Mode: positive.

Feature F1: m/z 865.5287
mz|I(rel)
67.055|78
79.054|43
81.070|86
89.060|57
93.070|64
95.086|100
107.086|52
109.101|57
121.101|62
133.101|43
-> Small ions: 121.101 C9H13+, 109.101 C8H13+, 107.086 C8H11+, 95.086 C7H11+, 93.070 C7H9+, 89.060 C4H9O2+, 81.070 C6H9+, 79.054 C6H7+, 67.055 C5H7+. Possible markers: 89.060 (polyethylene glycol unit). tR 8.7 min.

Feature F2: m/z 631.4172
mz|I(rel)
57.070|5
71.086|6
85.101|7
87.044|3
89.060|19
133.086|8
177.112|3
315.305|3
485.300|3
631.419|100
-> Ranked ion formulas (unconfirmed): C32H59N2O10+, score 0.14; C35H60NaO8+, score 0.10. Small ions: 89.060 C4H9O2+, 87.044 C4H7O2+, 85.101 C6H13+, 71.086 C5H11+, 57.070 C4H9+. Possible markers: 89.060 (polyethylene glycol unit). tR 8.7 min.

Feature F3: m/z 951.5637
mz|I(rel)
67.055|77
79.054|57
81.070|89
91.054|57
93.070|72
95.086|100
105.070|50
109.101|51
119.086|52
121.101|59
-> Small ions: 121.101 C9H13+, 119.086 C9H11+, 109.101 C8H13+, 105.070 C8H9+, 95.086 C7H11+, 93.070 C7H9+, 91.054 C7H7+, 81.070 C6H9+, 79.054 C6H7+, 67.055 C5H7+. Possible markers: 91.054 (benzyl or tropylium). tR 8.7 min.

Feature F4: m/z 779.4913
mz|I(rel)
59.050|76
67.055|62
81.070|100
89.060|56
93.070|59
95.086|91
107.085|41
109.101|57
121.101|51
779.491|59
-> Small ions: 121.101 C9H13+, 109.101 C8H13+, 107.085 C8H11+, 95.086 C7H11+, 93.070 C7H9+, 89.060 C4H9O2+, 81.070 C6H9+, 67.055 C5H7+, 59.050 C3H7O+. Possible markers: 89.060 (polyethylene glycol unit). tR 8.7 min.

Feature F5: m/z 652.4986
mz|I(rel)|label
57.070|4|
171.138|100|C10H19O2+
172.141|4|
199.169|16|C12H23O2+
227.201|93|C14H27O2+
228.204|6|
-> Tentatively CCCCCCCCCCCC(=O)OCCOCCOCCOCCOCCOCCOCCOC(=O)CCCCCCC or a related isomer (C34H66O10, [M+NH4]+). Likely class: Fatty Acyls. Confidence 0.52. tR 8.7 min.
Possible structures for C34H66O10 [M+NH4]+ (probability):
- CCCCCCCCCCCC(=O)OCCOCCOCCOCCOCCOCCOCCOC(=O)CCCCCCC (0.52)
- CCCCCCCCCCCC(=O)OCCOCCOCCOCCOCCOCCOCCOC(=O)C(CC)CCCC (0.21)
- other (0.27)

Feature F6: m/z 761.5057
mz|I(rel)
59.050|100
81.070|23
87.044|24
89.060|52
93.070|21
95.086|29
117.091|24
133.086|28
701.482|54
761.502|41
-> Small ions: 117.091 C6H13O2+, 95.086 C7H11+, 93.070 C7H9+, 89.060 C4H9O2+, 87.044 C4H7O2+, 81.070 C6H9+, 59.050 C3H7O+. Possible markers: 89.060 (polyethylene glycol unit). tR 8.7 min.

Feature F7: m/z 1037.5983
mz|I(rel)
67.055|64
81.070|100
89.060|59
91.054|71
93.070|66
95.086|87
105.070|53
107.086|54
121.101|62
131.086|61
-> Small ions: 131.086 C10H11+, 121.101 C9H13+, 107.086 C8H11+, 105.070 C8H9+, 95.086 C7H11+, 93.070 C7H9+, 91.054 C7H7+, 89.060 C4H9O2+, 81.070 C6H9+, 67.055 C5H7+. Possible markers: 91.054 (benzyl or tropylium), 89.060 (polyethylene glycol unit). tR 8.7 min.

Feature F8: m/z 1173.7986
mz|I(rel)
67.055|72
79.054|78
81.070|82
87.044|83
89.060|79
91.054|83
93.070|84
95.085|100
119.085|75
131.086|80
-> Small ions: 131.086 C10H11+, 119.085 C9H11+, 95.085 C7H11+, 93.070 C7H9+, 91.054 C7H7+, 89.060 C4H9O2+, 87.044 C4H7O2+, 81.070 C6H9+, 79.054 C6H7+, 67.055 C5H7+. Possible markers: 91.054 (benzyl or tropylium), 89.060 (polyethylene glycol unit). tR 8.7 min.

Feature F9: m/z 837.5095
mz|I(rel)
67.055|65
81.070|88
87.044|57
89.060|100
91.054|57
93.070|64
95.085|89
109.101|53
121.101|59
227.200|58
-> Small ions: 121.101 C9H13+, 109.101 C8H13+, 95.085 C7H11+, 93.070 C7H9+, 91.054 C7H7+, 89.060 C4H9O2+, 87.044 C4H7O2+, 81.070 C6H9+, 67.055 C5H7+. Possible markers: 91.054 (benzyl or tropylium), 89.060 (polyethylene glycol unit). tR 8.7 min.

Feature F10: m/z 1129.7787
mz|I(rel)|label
67.055|68|C5H7+
81.070|85|C6H9+
89.060|77|C4H9O2+
91.054|89|C7H7+
93.070|87|C7H9+
95.085|100|C7H11+
119.086|85|C9H11+
121.101|89|C9H13+
131.086|87|C10H11+
145.101|67|C11H13+
-> C56H114NaO20+; most likely C56H114O20 as [M+Na]+. No structure assigned. Another ion of the same compound would help confirm this. Confidence 0.71. tR 8.7 min.

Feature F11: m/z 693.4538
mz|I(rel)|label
59.050|27|C3H7O+
81.070|45|C6H9+
89.060|37|
95.085|43|C7H11+
109.101|29|C8H13+
115.075|30|C6H11O2+
513.391|35|C31H54NaO4+
573.413|38|
633.434|36|C35H62NaO8+ (C2H4O2 lost)
693.456|100|precursor
-> C37H66NaO10+; most likely C37H66O10 as [M+Na]+. No structure assigned. Confidence 0.77. tR 8.7 min.

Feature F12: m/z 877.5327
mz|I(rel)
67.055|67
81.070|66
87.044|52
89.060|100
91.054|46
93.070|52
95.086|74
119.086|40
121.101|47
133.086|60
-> Small ions: 121.101 C9H13+, 119.086 C9H11+, 95.086 C7H11+, 93.070 C7H9+, 91.054 C7H7+, 89.060 C4H9O2+, 87.044 C4H7O2+, 81.070 C6H9+, 67.055 C5H7+. Possible markers: 91.054 (benzyl or tropylium), 89.060 (polyethylene glycol unit). tR 8.7 min.

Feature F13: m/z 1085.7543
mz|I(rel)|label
67.055|78|C5H7+
79.054|70|C6H7+
81.070|91|C6H9+
89.060|92|C4H9O2+
91.054|87|C7H7+
93.070|98|C7H9+
95.086|100|C7H11+
107.086|61|C8H11+
121.101|66|C9H13+
131.086|90|C10H11+
-> C54H110NaO19+; most likely C54H110O19 as [M+Na]+. No structure assigned. Likely class: Organooxygen compounds. Another ion of the same compound would help confirm this. Confidence 0.79. tR 8.8 min.

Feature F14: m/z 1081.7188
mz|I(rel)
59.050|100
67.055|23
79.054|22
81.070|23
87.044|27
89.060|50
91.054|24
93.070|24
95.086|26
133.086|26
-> Small ions: 95.086 C7H11+, 93.070 C7H9+, 91.054 C7H7+, 89.060 C4H9O2+, 87.044 C4H7O2+, 81.070 C6H9+, 79.054 C6H7+, 67.055 C5H7+, 59.050 C3H7O+. Possible markers: 91.054 (benzyl or tropylium), 89.060 (polyethylene glycol unit). tR 8.8 min.

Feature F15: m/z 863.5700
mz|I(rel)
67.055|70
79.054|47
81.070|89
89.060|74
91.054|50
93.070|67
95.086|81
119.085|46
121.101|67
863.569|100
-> Small ions: 121.101 C9H13+, 119.085 C9H11+, 95.086 C7H11+, 93.070 C7H9+, 91.054 C7H7+, 89.060 C4H9O2+, 81.070 C6H9+, 79.054 C6H7+, 67.055 C5H7+. Possible markers: 91.054 (benzyl or tropylium), 89.060 (polyethylene glycol unit). tR 8.8 min.

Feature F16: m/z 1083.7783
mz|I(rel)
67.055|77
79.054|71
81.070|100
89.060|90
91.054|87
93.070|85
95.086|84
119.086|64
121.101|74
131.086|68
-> Small ions: 131.086 C10H11+, 121.101 C9H13+, 119.086 C9H11+, 95.086 C7H11+, 93.070 C7H9+, 91.054 C7H7+, 89.060 C4H9O2+, 81.070 C6H9+, 79.054 C6H7+, 67.055 C5H7+. Possible markers: 91.054 (benzyl or tropylium), 89.060 (polyethylene glycol unit). tR 8.8 min.

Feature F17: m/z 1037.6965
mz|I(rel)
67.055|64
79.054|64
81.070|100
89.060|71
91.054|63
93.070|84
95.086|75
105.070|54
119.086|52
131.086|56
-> Small ions: 131.086 C10H11+, 119.086 C9H11+, 105.070 C8H9+, 95.086 C7H11+, 93.070 C7H9+, 91.054 C7H7+, 89.060 C4H9O2+, 81.070 C6H9+, 79.054 C6H7+, 67.055 C5H7+. Possible markers: 91.054 (benzyl or tropylium), 89.060 (polyethylene glycol unit). tR 8.8 min.

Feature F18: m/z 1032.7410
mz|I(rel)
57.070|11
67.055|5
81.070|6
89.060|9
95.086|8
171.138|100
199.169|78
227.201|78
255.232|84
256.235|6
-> Small ions: 171.138 C10H19O2+, 95.086 C7H11+, 89.060 C4H9O2+, 81.070 C6H9+, 57.070 C4H9+. tR 8.8 min.

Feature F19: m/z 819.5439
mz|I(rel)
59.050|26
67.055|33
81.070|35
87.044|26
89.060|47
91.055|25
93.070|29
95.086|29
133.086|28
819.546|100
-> Small ions: 95.086 C7H11+, 93.070 C7H9+, 91.055 C7H7+, 89.060 C4H9O2+, 87.044 C4H7O2+, 81.070 C6H9+, 67.055 C5H7+, 59.050 C3H7O+. Possible markers: 91.055 (benzyl or tropylium), 89.060 (polyethylene glycol unit). tR 8.8 min.

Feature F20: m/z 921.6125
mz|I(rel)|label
67.055|51|C5H7+
81.070|75|C6H9+
87.044|66|C4H7O2+
89.060|100|C4H9O2+
91.054|51|C7H7+
93.070|63|C7H9+
95.086|50|C7H11+
119.086|47|C9H11+
121.101|47|C9H13+
133.086|59|
-> C46H90NaO16+; most likely C46H90O16 as [M+Na]+. No structure assigned. Another ion of the same compound would help confirm this. Confidence 0.77. tR 8.8 min.

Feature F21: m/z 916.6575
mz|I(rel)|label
67.055|14|C5H7+
81.070|17|C6H9+
87.044|100|C4H7O2+
89.060|25|C4H9O2+
95.086|17|C7H11+
199.169|94|C12H23O2+
200.173|39|
227.201|83|C14H27O2+
228.204|43|
311.294|95|C20H39O2+
-> C46H94NO16+; most likely C46H90O16 as [M+NH4]+. No structure assigned. Confidence 0.82. tR 8.8 min.
Possible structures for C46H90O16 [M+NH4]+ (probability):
- CCCCCCCCCCCCCCCCCC(=O)OCCOCCOCCOCCOCCOCCOCCOCCOCCOCCOCCOCCOCCOC(C)=O (in silico) (0.14)
- CCCCCCCCCCCCCCCCCC(=O)OCCOCCOCCOCCOCCOCCOCCOCCOCCOCCOCCOCCOCCC(=O)OC (0.07)
- other (0.79)

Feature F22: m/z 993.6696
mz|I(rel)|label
79.055|40|C6H7+
81.070|47|C6H9+
89.060|75|C4H9O2+
91.054|43|C7H7+
95.086|45|C7H11+
131.085|38|C10H11+
199.169|50|C12H23O2+
227.201|53|C14H27O2+
228.203|43|
993.672|100|precursor
-> C50H98NaO17+; most likely C50H98O17 as [M+Na]+. No structure assigned. Another ion of the same compound would help confirm this. Confidence 0.70. tR 8.8 min.

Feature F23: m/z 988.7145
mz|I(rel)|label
57.070|4|
71.086|3|
89.060|4|
95.085|4|
171.138|13|C10H19O2+
199.169|100|C12H23O2+
200.173|4|
227.201|95|C14H27O2+
228.204|5|
255.232|11|C16H31O2+
-> C50H102NO17+; most likely C50H98O17 as [M+NH4]+. No structure assigned. Confidence 0.75. tR 8.8 min.
Possible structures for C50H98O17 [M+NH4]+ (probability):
- CCCCCCCCCCCC(=O)OCCOCCOCCOCCOCCOCCOCCOCCOCCOCCOCCOCCOCCOCCOC(=O)CCCCCCCCC (in silico) (0.16)
- other (0.84)

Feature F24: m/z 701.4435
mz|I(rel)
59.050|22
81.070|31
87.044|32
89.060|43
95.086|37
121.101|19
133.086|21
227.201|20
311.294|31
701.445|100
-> Ranked ion formulas (unconfirmed): C32H65N2O14+, score 0.10. Small ions: 121.101 C9H13+, 95.086 C7H11+, 89.060 C4H9O2+, 87.044 C4H7O2+, 81.070 C6H9+, 59.050 C3H7O+. Possible markers: 89.060 (polyethylene glycol unit). tR 8.8 min.

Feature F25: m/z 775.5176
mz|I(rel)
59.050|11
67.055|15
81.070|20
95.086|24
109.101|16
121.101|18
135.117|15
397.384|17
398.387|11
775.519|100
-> Small ions: 135.117 C10H15+, 121.101 C9H13+, 109.101 C8H13+, 95.086 C7H11+, 81.070 C6H9+, 67.055 C5H7+, 59.050 C3H7O+. tR 8.8 min.

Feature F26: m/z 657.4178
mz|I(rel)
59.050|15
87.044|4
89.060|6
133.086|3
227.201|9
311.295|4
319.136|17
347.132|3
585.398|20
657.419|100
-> Ranked ion formulas (unconfirmed): C33H62NaO11+, score 0.14. Small ions: 89.060 C4H9O2+, 87.044 C4H7O2+, 59.050 C3H7O+. Possible markers: 89.060 (polyethylene glycol unit). tR 8.8 min.

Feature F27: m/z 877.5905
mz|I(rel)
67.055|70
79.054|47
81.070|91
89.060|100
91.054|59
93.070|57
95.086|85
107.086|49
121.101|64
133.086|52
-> Small ions: 121.101 C9H13+, 107.086 C8H11+, 95.086 C7H11+, 93.070 C7H9+, 91.054 C7H7+, 89.060 C4H9O2+, 81.070 C6H9+, 79.054 C6H7+, 67.055 C5H7+. Possible markers: 91.054 (benzyl or tropylium), 89.060 (polyethylene glycol unit). tR 8.9 min.

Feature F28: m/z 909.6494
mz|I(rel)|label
67.055|39|C5H7+
81.070|63|C6H9+
87.044|33|C4H7O2+
89.060|83|C4H9O2+
91.054|31|C7H7+
93.070|35|C7H9+
95.085|50|C7H11+
133.086|45|
199.169|100|C12H23O2+
323.259|54|C20H35O3+
-> C46H94NaO15+; most likely C46H94O15 as [M+Na]+. No structure assigned. Likely class: Organooxygen compounds. Another ion of the same compound would help confirm this. Confidence 0.86. tR 8.9 min.

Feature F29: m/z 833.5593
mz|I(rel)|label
67.055|12|C5H7+
81.070|19|C6H9+
87.044|14|C4H7O2+
89.060|22|C4H9O2+
93.070|13|C7H9+
95.086|19|C7H11+
119.086|11|C9H11+
121.101|12|C9H13+
133.086|11|
833.560|100|precursor
-> Tentatively CCCCCCCCCCCCCCCCCC(=O)OCCOCCOCCOCCOCCOCCOCCOCCOCCOCCOCCOC(C)=O or a related isomer (C42H82O14, [M+Na]+). Another ion of the same compound would help confirm this. Confidence 0.58. tR 8.9 min.

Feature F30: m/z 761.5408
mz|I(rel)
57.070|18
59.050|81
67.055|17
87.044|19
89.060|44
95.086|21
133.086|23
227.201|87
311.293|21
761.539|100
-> Small ions: 95.086 C7H11+, 89.060 C4H9O2+, 87.044 C4H7O2+, 67.055 C5H7+, 59.050 C3H7O+, 57.070 C4H9+. Possible markers: 89.060 (polyethylene glycol unit). tR 8.9 min.

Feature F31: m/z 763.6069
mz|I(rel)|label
59.050|41|C3H7O+
67.055|23|C5H7+
81.070|26|C6H9+
87.044|26|C4H7O2+
89.060|57|
133.086|30|
199.132|25|C11H19O3+
227.201|51|C14H27O2+
283.262|38|C18H35O2+
393.298|100|C22H42NaO4+
-> Best ion formula, uncertain: C44H84NaO8+. Another ion of the same compound would help confirm this. Confidence 0.59. tR 8.9 min.

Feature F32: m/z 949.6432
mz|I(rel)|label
67.055|24|C5H7+
81.070|26|C6H9+
89.060|19|C4H9O2+
93.070|20|C7H9+
95.085|25|C7H11+
121.101|18|C9H13+
199.169|21|C12H23O2+
200.172|17|
227.201|19|C14H27O2+
949.646|100|precursor
-> C48H94NaO16+; most likely C48H94O16 as [M+Na]+. No structure assigned. Another ion of the same compound would help confirm this. Confidence 0.82. tR 8.9 min.

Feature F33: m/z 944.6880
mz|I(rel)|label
57.070|5|C4H9+
71.086|3|
89.060|4|C4H9O2+
95.086|3|
171.138|32|C10H19O2+
199.169|100|C12H23O2+
200.173|6|
227.201|93|C14H27O2+
228.204|6|
255.232|26|C16H31O2+
-> C48H98NO16+; most likely C48H94O16 as [M+NH4]+. No structure assigned. Likely class: Glycerolipids. Confidence 0.88. tR 8.9 min.
Possible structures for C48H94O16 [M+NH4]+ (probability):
- CCCCCCCCCCCCCC(=O)OCCOCCOCCOCCOCCOCCOCCOCCOCCOCCOCCOCCOCCOC(=O)CCCCCCC (in silico) (0.11)
- CCCCCCCCCCCC(=O)OCCOCCOCCOCCOCCOCCOCCOCCOCCOCCOCCOCCOCCOC(=O)CCCCCCCCC (in silico) (0.10)
- other (0.79)

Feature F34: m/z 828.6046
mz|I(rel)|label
81.070|4|C6H9+
87.044|77|C4H7O2+
89.060|8|C4H9O2+
95.086|5|C7H11+
199.169|14|C12H23O2+
200.173|6|
227.201|13|C14H27O2+
228.204|7|
311.294|100|C20H39O2+
312.297|9|
-> Tentatively CCCCCCCCCCCCCCCCCC(=O)OCCOCCOCCOCCOCCOCCOCCOCCOCCOCCOCCOC(C)=O or a related isomer (C42H82O14, [M+NH4]+). Confidence 0.64. tR 8.9 min.
Possible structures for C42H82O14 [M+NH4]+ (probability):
- CCCCCCCCCCCCCCCCCC(=O)OCCOCCOCCOCCOCCOCCOCCOCCOCCOCCOCCOC(C)=O (0.64)
- CCCCCCCCCCCCCCCCCC(=O)OCCOCCOCCOCCOCCOCCOCCOCCOCCOCCOCCC(=O)OC (0.05)
- other (0.31)

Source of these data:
Organism: Homo sapiens
MS platform: Q Exactive
Study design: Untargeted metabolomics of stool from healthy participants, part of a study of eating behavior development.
Sample metadata: method: C18 RP-UHPLC, Q Exactive, positive mode; extract: ethanol-water (9:1); clinical group: healthy; material: stool
Data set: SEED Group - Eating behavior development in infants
